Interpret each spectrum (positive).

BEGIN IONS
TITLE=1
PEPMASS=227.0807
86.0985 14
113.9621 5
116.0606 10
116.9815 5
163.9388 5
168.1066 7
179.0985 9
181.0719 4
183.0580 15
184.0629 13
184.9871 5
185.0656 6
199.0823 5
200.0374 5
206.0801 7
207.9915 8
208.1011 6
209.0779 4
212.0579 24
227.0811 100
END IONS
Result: The ion is C13H11N2O2+. RT = 122 s

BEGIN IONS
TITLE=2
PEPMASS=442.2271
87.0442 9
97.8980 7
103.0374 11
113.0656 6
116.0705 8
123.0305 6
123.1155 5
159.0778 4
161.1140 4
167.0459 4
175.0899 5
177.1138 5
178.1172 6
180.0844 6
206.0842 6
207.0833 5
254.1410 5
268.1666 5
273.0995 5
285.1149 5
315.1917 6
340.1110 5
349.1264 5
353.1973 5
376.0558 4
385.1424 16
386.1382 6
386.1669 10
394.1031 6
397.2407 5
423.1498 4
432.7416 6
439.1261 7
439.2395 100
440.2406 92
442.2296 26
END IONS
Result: Fragments with one fitting formula: 116.0705 C5H10NO2+, 87.0442 C4H7O2+. RT = 162 s

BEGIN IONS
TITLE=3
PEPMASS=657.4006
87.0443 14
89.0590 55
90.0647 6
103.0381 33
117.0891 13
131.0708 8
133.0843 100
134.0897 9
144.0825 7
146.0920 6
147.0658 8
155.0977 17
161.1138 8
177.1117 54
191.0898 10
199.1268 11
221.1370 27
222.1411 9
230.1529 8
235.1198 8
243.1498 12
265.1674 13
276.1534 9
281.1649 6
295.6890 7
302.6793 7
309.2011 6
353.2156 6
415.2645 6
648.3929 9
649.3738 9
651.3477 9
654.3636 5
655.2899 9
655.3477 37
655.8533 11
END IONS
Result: Fragments with one fitting formula: 131.0708 C6H11O3+, 103.0381 C4H7O3+, 89.0590 C4H9O2+, 87.0443 C4H7O2+. Often a marker: 89.0590 (polyethylene glycol unit); isomers are possible. RT = 226 s

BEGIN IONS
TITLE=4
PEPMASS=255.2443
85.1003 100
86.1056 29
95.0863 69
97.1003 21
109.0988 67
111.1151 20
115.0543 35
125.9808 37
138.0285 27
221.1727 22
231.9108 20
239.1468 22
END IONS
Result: Not annotated. RT = 422 s

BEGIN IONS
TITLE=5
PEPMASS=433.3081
85.1028 5
98.9840 33 C2H4KO2+
133.0858 5
163.1445 4
165.1613 3
199.1747 3
227.1924 4
235.2418 4 C17H31+
239.2360 4
253.2569 4
255.2312 100 C16H31O2+
256.2383 16
283.2629 18 C18H35O2+
284.2763 4
295.2649 5
313.2901 3
328.2513 3
333.0981 4
356.2827 7
401.1178 7
403.8935 5
410.2708 4
414.3435 3
433.3033 7 C25H46KO3+ precursor
END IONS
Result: Best ion formula, uncertain: C25H46KO3+. Another ion of the same compound would help confirm this. RT = 451 s

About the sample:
Species: Homo sapiens
Acquired on: maXis
Study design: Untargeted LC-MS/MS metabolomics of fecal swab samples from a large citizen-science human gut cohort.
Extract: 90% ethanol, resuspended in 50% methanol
Material: feces
Clinical group: unhealthy (not otherwise specified)
Study: AmericanGut3K dataset
